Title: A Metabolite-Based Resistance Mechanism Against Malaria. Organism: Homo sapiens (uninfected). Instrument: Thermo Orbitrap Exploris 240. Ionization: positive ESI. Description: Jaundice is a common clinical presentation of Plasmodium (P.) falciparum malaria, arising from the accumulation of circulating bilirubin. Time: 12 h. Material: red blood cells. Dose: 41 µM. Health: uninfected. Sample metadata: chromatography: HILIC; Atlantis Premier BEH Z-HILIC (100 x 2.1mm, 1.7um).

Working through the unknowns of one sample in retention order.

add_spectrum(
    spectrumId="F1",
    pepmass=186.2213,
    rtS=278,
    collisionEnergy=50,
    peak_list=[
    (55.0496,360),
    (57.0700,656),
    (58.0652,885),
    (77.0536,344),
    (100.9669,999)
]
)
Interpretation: Ion formula C12H28N+; adduct and structure open. The spectrum may be mixed.

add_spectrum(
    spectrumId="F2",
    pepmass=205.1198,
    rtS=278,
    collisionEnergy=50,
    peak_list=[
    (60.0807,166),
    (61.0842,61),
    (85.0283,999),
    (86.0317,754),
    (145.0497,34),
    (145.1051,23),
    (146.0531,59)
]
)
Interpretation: Small ions: 85.0283 C4H5O2+, 60.0807 C3H10N+. No confident formula. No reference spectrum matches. The spectrum may be mixed.

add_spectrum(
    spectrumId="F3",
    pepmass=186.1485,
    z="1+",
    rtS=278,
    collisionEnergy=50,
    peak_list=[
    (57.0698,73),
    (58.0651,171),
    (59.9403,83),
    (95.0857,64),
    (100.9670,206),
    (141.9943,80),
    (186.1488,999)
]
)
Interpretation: Best ion formula, uncertain: C10H20NO2+.

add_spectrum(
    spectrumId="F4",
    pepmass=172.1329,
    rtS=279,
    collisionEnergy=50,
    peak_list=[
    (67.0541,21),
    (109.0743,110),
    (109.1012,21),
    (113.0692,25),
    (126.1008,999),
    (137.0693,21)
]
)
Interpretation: Ion formula C9H18NO2+; adduct and structure open. A better scan would help confirm this. Some main peaks are unassigned, so the spectrum may be mixed. The spectrum may be mixed.

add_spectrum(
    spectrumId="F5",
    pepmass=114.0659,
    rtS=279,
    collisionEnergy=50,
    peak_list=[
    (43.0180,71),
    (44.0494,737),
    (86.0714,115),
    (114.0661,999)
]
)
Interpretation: Likely formula C4H7N3O ([M+H]+, ion C4H8N3O+). (p = 0.86).
Peaks: 43.0180: C2H3O+ | 44.0494: C2H6N+ | 86.0714: C3H8N3+ | 114.0661: precursor
Ranked candidates for C4H7N3O [M+H]+: Creatinine, CN1CC(=O)NC1=N, p=0.37 | other, p=0.63

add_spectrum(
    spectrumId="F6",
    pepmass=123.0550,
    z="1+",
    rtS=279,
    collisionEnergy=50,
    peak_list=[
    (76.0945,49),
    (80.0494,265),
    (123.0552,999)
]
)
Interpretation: Likely formula C6H6N2O ([M+H]+, ion C6H7N2O+). A better scan would help confirm this. (p = 0.80).
Peaks: 80.0494: C5H6N+ | 123.0552: precursor
Ranked candidates for C6H6N2O [M+H]+: Nicotinamide, NC(=O)c1cccnc1, p=0.39 | Isonicotinamide, NC(=O)c1ccncc1, p=0.08 | 4H-pyrrolo[1,2-e][1,2,5]oxadiazine, C1=NOc2cccn2C1, p=0.04 | other, p=0.49

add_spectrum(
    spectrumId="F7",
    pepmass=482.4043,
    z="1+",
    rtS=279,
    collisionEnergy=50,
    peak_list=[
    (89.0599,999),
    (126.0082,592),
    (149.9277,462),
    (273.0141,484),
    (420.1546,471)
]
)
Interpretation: Ion formula C25H56NO7+; adduct and structure open. A better scan would help confirm this. Some main peaks are unassigned, so the spectrum may be mixed.

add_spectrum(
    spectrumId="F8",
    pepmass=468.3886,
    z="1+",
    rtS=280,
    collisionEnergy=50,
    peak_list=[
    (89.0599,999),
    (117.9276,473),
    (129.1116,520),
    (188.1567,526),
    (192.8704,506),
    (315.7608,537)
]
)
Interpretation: Best ion formula, uncertain: C24H54NO7+. A better scan would help confirm this. Some main peaks are unassigned, so the spectrum may be mixed.

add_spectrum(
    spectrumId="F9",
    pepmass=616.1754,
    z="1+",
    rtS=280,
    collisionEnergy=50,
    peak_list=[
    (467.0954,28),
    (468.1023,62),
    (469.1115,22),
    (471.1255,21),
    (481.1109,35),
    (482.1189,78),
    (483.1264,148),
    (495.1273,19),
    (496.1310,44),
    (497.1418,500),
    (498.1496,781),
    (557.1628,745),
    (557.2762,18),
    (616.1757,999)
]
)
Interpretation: Formula candidates: C28H30N3O13+ 0.08. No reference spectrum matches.

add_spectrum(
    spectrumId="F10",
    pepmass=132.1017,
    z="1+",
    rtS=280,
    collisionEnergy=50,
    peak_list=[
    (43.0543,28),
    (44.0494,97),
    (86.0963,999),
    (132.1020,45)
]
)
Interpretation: [M+H]+ of C6H13NO2; probably Leucine, CC(C)CC(N)C(=O)O or a near isomer. Class: Carboxylic acids and derivatives. (p = 0.83).
Peaks: 44.0494: C2H6N+ | 86.0963: C5H12N+ | 132.1020: precursor
Ranked candidates for C6H13NO2 [M+H]+: Leucine, CC(C)CC(N)C(=O)O, p=0.83 | other, p=0.17

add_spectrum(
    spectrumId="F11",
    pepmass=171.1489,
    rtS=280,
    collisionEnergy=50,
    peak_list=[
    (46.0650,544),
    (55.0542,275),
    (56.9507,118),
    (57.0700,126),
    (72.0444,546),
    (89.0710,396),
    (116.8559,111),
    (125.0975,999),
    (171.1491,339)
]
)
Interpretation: Likely formula C9H18N2O ([M+H]+, ion C9H19N2O+). Class: Organic carbonic acids and derivatives. (p = 0.99).
Peaks: 46.0650: C2H8N+ | 55.0542: C4H7+ | 57.0700: C4H9+ | 72.0444: C3H6NO+ | 89.0710: C3H9N2O+ | 171.1491: precursor
Ranked candidates for C9H18N2O [M+H]+: 3-Cyclohexyl-1,1-dimethylurea, CN(C)C(=O)NC1CCCCC1, p=0.34 | other, p=0.66

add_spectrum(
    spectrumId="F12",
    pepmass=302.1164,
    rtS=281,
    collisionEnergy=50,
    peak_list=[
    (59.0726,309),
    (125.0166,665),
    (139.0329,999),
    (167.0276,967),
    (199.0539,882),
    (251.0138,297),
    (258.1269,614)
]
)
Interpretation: Likely formula C12H19N3O4S ([M+H]+, ion C12H20N3O4S+). Class: Carboxylic acids and derivatives. (p = 0.74).
Peaks: 125.0166: C5H5N2S+ | 139.0329: C6H7N2S+ | 167.0276: C7H7N2OS+ | 199.0539: C8H11N2O2S+ | 258.1269: C11H20N3O2S+
Ranked candidates for C12H19N3O4S [M+H]+: COC(=O)CSc1ncc(CC(C(=O)[O-])[N+](C)(C)C)[nH]1 (in silico), p=0.20 | other, p=0.80

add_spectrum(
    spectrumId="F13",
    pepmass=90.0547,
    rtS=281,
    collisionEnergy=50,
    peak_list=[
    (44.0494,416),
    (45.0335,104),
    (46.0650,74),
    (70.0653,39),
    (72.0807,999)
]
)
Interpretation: Likely formula C3H7NO2 ([M+H]+, ion C3H8NO2+). The spectrum may be mixed.

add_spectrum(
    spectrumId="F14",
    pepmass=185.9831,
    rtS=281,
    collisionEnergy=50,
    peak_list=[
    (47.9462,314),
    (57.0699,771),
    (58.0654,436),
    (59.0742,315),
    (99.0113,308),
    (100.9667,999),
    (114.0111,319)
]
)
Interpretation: Likely inorganic or metal-containing ion. A better scan would help confirm this. (p = 0.78) The spectrum may be mixed.

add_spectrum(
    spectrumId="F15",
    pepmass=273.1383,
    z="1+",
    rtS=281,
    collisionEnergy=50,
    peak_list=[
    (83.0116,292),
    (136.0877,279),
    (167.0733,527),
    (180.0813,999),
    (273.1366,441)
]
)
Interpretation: Ion formula C19H17N2+; adduct and structure open. A better scan would help confirm this. (p = 0.97).
Peaks: 167.0733: C12H9N+• | 180.0813: C13H10N+ | 273.1366: precursor
Ranked candidates for C19H16N2 [M+H]+: 9-(2-pyridin-2-ylethyl)carbazole, c1ccc(CCn2c3ccccc3c3ccccc32)nc1, p=0.07 | 9-(2-pyridin-4-ylethyl)carbazole, c1ccc2c(c1)c1ccccc1n2CCc1ccncc1, p=0.05 | other, p=0.88

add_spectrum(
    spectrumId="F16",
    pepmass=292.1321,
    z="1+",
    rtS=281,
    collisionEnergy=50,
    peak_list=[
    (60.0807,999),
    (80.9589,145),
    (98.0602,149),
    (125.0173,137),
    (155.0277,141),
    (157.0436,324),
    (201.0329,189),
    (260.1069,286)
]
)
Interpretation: Neutral losses: CH4O to 260.1069. Small ions: 98.0602 C5H8NO+, 60.0807 C3H10N+. No confident formula. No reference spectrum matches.

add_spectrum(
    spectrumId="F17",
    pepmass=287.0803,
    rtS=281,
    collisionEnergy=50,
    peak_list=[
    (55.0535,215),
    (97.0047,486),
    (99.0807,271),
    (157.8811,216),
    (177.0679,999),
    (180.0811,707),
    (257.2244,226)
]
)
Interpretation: Likely formula C9H20O6P2 ([M+H]+, ion C9H21O6P2+). A better scan would help confirm this. (p = 0.77).
Peaks: 55.0535: C4H7+ | 97.0047: CH6O3P+ | 99.0807: C6H11O+ | 177.0679: C7H14O3P+
Ranked candidates for C9H20O6P2 [M+H]+: CCC1(COP(C)(=O)OC)COP(C)(=O)OC1, p=0.38 | other, p=0.62

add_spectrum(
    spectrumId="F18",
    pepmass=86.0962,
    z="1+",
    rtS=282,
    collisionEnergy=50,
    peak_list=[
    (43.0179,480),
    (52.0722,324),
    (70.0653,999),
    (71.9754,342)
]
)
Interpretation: Ion formula C5H12N+; adduct and structure open. Possibly formed in the source. Some main peaks are unassigned, so the spectrum may be mixed.

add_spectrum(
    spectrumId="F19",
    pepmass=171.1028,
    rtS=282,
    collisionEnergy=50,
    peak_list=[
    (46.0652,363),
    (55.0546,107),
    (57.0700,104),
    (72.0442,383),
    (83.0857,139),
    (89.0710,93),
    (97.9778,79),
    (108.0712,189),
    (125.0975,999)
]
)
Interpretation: Neutral losses: CH2O2 to 125.0975. Small ions: 83.0857 C6H11+, 57.0700 C4H9+, 55.0546 C4H7+, 46.0652 C2H8N+. No confident formula. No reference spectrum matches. The spectrum may be mixed.

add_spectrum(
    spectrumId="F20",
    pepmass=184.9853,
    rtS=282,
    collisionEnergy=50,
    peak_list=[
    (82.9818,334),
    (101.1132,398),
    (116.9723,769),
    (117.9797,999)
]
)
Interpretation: Likely inorganic or metal-containing ion. (p = 0.65)

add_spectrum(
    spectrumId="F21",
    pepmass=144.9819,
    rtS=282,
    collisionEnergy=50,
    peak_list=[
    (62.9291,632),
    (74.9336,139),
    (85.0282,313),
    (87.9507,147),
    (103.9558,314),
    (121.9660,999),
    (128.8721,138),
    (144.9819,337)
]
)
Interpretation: Likely inorganic or metal-containing ion. (p = 0.80)

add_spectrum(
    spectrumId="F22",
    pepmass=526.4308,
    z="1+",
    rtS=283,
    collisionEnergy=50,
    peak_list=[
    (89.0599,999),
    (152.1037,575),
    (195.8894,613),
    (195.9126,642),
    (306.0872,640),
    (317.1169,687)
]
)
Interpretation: Best ion formula, uncertain: C27H60NO8+. A better scan would help confirm this. Some main peaks are unassigned, so the spectrum may be mixed.

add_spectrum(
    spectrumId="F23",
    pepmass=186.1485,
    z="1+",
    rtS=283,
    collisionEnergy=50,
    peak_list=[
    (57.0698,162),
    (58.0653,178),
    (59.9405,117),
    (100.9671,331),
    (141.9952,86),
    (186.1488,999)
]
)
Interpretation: Best ion formula, uncertain: C10H20NO2+. The spectrum may be mixed.

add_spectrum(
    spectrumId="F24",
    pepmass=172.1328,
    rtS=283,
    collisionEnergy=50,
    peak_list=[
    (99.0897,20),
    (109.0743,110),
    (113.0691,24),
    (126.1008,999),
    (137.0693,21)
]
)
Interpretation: Ion formula C9H18NO2+; adduct and structure open. A better scan would help confirm this. Some main peaks are unassigned, so the spectrum may be mixed. The spectrum may be mixed.

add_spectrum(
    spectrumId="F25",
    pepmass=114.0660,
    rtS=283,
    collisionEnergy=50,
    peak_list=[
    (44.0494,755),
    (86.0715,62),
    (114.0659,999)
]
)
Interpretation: [M+H]+ of C4H7N3O, probably Creatinine, CN1CC(=O)NC1=N. (p = 0.85).
Peaks: 44.0494: C2H6N+ | 86.0715: C3H8N3+ | 114.0659: precursor
Ranked candidates for C4H7N3O [M+H]+: Creatinine, CN1CC(=O)NC1=N, p=0.85 | other, p=0.15

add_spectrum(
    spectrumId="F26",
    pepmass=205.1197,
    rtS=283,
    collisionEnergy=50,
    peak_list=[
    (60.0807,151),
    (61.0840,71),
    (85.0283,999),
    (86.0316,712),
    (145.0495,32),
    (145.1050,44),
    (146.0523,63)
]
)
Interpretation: Small ions: 85.0283 C4H5O2+, 60.0807 C3H10N+. No confident formula. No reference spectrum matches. The spectrum may be mixed.

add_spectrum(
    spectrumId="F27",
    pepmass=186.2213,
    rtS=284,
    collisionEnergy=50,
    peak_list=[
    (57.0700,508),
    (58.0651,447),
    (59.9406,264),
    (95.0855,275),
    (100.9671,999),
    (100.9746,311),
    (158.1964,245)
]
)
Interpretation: Ion formula C12H28N+; adduct and structure open. A better scan would help confirm this. The spectrum may be mixed.

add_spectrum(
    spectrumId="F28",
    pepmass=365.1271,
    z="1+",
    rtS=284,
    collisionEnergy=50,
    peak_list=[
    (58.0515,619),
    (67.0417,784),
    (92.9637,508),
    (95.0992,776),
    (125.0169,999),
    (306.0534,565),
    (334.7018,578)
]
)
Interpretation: Likely formula C16H20N4O4S ([M+H]+, ion C16H21N4O4S+). A better scan would help confirm this. (p = 0.82).
Peaks: 92.9637: CHO3S+ | 125.0169: C5H5N2S+ | 306.0534: C13H12N3O4S+
Ranked candidates for C16H20N4O4S [M+H]+: Hydroxytorasemide, CC(C)NC(=O)NS(=O)(=O)c1cnccc1Nc1cccc(CO)c1, p=0.22 | 4'-hydroxy torasemide, Cc1cc(Nc2ccncc2S(=O)(=O)NC(=O)NC(C)C)ccc1O, p=0.15 | other, p=0.63

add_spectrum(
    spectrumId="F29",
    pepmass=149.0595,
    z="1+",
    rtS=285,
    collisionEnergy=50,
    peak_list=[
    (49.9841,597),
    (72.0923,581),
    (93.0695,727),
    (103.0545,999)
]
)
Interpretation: Likely formula C9H8O2 ([M+H]+, ion C9H9O2+). (p = 0.72).
Peaks: 93.0695: C7H9+ | 103.0545: C8H7+
Ranked candidates for C9H8O2 [M+H]+: 3-benzyloxiran-2-one, O=C1OC1Cc1ccccc1, p=0.10 | other, p=0.90
